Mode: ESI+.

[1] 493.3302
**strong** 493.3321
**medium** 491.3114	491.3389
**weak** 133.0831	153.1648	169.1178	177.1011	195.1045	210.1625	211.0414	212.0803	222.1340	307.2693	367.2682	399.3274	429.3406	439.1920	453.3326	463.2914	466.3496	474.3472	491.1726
Tentative composition C30H46NaO4+. This ion alone may not settle the call. RT 436 s.

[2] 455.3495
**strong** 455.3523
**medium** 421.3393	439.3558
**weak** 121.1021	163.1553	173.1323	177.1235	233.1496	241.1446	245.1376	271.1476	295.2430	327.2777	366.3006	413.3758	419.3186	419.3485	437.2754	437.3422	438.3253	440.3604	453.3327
Tentative composition C30H47O3+. RT 436 s.

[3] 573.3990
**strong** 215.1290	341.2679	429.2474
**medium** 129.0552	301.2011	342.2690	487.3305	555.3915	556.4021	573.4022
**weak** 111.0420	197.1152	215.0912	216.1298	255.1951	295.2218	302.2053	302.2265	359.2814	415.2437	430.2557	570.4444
Likely formula C31H56O9 ([M+H]+, ion C31H57O9+). Estimated probability 0.75. RT 447 s.
Peak formulas, by exact mass: 573.4022 C31H57O9+ precursor | 555.3915 C31H55O8+ (loss of H2O) | 487.3305 C26H47O8+ (loss of C5H10O) | 429.2474 C22H37O8+ | 359.2814 C20H39O5+ | 341.2679 C20H37O4+ | 301.2011 C16H29O5+ | 255.1951 C15H27O3+ | 215.1290 C11H19O4+ | 215.0912 C10H15O5+ | 197.1152 C11H17O3+ | 129.0552 C6H9O3+

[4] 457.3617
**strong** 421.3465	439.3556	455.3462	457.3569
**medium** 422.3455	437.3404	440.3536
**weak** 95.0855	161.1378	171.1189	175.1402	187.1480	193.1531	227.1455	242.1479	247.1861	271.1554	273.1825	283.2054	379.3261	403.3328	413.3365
Neutral losses: H2O to 439.3556. Ranked ion formulas (unconfirmed): C25H49N2O5+ (72% of fragment height). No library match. RT 438 s.

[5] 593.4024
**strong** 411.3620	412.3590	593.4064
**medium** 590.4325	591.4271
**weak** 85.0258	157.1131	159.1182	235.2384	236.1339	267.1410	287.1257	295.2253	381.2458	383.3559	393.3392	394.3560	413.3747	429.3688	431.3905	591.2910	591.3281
Ranked ion formulas (unconfirmed): C32H58NaO8+ (73% of fragment height). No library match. RT 434 s.

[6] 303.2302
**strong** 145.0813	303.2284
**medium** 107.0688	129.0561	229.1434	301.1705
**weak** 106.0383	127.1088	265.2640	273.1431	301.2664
Ion formula C18H32NaO2+; adduct and structure open. This ion alone may not settle the call. RT 440 s.

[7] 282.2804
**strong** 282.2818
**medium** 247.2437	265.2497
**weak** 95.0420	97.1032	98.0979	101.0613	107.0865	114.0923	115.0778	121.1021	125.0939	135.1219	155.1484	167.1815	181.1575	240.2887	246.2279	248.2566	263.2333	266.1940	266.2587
Tentative composition C18H36NO+. RT 436 s.

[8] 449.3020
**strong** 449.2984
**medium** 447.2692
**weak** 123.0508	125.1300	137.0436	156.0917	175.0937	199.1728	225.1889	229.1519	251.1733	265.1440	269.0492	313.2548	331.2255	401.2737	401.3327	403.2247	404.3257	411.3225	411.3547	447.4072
Tentative composition C28H42NaO3+. This ion alone may not settle the call. RT 434 s.

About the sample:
Sample origin: Homo sapiens
MS platform: maXis
Study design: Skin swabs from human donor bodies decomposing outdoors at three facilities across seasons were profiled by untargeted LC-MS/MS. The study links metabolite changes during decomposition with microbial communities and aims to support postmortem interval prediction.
Extract: 80% methanol
Clinical group: deceased
Treatment: decomposition of donor body outdoors
Method: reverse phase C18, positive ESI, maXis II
Material: skin swab
Dataset: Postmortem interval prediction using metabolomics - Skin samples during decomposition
